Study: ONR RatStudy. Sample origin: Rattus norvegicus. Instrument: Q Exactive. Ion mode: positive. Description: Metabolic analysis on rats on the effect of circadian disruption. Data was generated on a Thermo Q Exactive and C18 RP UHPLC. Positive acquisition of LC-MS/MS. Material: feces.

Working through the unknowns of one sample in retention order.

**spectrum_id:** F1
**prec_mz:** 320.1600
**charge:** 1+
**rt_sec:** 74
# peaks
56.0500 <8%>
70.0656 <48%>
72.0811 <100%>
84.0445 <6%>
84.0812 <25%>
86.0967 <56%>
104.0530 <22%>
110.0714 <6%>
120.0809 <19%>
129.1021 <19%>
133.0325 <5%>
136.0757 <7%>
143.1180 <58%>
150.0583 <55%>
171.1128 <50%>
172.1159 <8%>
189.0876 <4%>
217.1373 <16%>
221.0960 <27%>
Fragments with one fitting formula: 120.0809 C8H10N+, 86.0967 C5H12N+, 84.0812 C5H10N+, 84.0445 C4H6NO+, 72.0811 C4H10N+, 70.0656 C4H8N+, 56.0500 C3H6N+. Possible markers: 120.0809 (phenylalanine immonium), 86.0967 (leucine or isoleucine immonium), 84.0812 (lysine or pipecolate immonium). Formula candidates: C16H22N3O4+, score 0.32. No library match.

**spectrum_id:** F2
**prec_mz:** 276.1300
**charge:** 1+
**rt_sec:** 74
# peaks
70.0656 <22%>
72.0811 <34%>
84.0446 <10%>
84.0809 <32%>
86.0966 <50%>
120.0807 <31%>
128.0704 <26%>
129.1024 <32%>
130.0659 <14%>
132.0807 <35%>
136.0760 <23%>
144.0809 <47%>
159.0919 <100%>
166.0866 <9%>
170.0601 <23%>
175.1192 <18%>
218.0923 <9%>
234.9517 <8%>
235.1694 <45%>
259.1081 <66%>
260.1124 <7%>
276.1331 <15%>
Fragments with one fitting formula: 132.0807 C9H10N+, 120.0807 C8H10N+, 86.0966 C5H12N+, 84.0809 C5H10N+, 84.0446 C4H6NO+, 72.0811 C4H10N+, 70.0656 C4H8N+. Possible markers: 120.0807 (phenylalanine immonium), 86.0966 (leucine or isoleucine immonium), 84.0809 (lysine or pipecolate immonium). Formula: undetermined. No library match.

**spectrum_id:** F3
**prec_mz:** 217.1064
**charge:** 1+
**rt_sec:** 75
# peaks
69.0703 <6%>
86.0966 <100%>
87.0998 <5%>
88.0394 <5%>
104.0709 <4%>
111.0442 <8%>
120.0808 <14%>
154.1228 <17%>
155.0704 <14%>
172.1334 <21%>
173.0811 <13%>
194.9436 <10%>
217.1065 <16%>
Fragments with one fitting formula: 120.0808 C8H10N+, 86.0966 C5H12N+, 69.0703 C5H9+. Possible markers: 86.0966 (leucine or isoleucine immonium). Formula: undetermined. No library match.

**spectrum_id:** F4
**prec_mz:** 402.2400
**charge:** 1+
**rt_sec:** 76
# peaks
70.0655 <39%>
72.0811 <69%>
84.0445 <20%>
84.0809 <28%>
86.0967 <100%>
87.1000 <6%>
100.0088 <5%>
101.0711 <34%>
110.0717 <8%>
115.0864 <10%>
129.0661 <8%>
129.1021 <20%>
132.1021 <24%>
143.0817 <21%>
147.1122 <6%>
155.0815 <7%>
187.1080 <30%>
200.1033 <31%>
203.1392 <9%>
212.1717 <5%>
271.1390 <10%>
Fragments with one fitting formula: 147.1122 C6H15N2O2+, 115.0864 C5H11N2O+, 101.0711 C4H9N2O+, 86.0967 C5H12N+, 84.0809 C5H10N+, 84.0445 C4H6NO+, 72.0811 C4H10N+, 70.0655 C4H8N+. Possible markers: 86.0967 (leucine or isoleucine immonium), 84.0809 (lysine or pipecolate immonium), 84.0445 (glutamate or glutamine fragment). Formula: undetermined. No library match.

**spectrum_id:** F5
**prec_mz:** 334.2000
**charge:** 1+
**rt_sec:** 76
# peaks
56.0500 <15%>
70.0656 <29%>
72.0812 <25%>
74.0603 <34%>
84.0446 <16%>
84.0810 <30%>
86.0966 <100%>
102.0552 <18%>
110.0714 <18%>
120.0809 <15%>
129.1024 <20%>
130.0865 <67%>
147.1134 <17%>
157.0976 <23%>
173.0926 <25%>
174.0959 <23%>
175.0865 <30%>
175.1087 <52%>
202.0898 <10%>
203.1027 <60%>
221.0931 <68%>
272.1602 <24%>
Best ion formula, uncertain: C14H28N3O6+. A better scan would help confirm this.
Fragment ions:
  272.1602: C12H22N3O4+
  221.0931: C11H13N2O3+
  203.1027: C8H15N2O4+
  175.1087: C7H15N2O3+
  175.0865: C10H11N2O+
  173.0926: C7H13N2O3+
  157.0976: C7H13N2O2+
  147.1134: C6H15N2O2+
  130.0865: C6H12NO2+
  129.1024: C6H13N2O+
  120.0809: C8H10N+
  110.0714: C5H8N3+
  102.0552: C4H8NO2+
  86.0966: C5H12N+
  84.0810: C5H10N+
  84.0446: C4H6NO+
  74.0603: C3H8NO+
  72.0812: C4H10N+
  70.0656: C4H8N+
  56.0500: C3H6N+
Chance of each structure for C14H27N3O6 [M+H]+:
  12% Thr-Thr-Leu, CC(C)CC(NC(=O)C(NC(=O)C(N)C(C)O)C(C)O)C(=O)O
  4% Thr-Thr-Ile, CCC(C)C(NC(=O)C(NC(=O)C(N)C(C)O)C(C)O)C(=O)O
  84% other

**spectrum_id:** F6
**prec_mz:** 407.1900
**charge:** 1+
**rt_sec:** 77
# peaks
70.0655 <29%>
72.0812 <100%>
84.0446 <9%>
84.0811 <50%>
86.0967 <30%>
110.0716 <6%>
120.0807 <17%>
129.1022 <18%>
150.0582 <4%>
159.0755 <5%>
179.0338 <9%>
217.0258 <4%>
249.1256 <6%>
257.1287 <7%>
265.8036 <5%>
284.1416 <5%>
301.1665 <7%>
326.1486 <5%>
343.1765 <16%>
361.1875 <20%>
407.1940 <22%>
Fragments with one fitting formula: 120.0807 C8H10N+, 86.0967 C5H12N+, 84.0811 C5H10N+, 84.0446 C4H6NO+, 72.0812 C4H10N+, 70.0655 C4H8N+. Possible markers: 120.0807 (phenylalanine immonium), 86.0967 (leucine or isoleucine immonium), 84.0811 (lysine or pipecolate immonium). Formula: undetermined. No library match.

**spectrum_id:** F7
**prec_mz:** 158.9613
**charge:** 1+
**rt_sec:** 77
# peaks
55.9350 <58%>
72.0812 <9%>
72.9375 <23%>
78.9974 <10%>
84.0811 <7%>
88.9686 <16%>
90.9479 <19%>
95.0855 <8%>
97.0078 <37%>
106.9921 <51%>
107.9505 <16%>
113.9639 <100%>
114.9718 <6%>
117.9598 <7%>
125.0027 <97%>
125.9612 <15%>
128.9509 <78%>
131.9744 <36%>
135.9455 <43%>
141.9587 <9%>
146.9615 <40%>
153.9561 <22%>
Reads as inorganic or metal-containing ion.

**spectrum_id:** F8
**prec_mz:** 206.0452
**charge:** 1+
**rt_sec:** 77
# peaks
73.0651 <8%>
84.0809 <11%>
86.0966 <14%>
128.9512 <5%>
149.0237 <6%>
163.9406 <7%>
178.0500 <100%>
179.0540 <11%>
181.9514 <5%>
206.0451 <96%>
[M+H]+ of C10H7NO4; best candidate, uncertain: xanthurenic acid, O=C(O)c1cc(O)c2cccc(O)c2n1. Class: Quinolines and derivatives.
Fragment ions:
  206.0451: C10H8NO4+ precursor
  178.0500: C9H8NO3+
  149.0237: C8H5O3+
Chance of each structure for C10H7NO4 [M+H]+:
  65% xanthurenic acid, O=C(O)c1cc(O)c2cccc(O)c2n1
  35% other
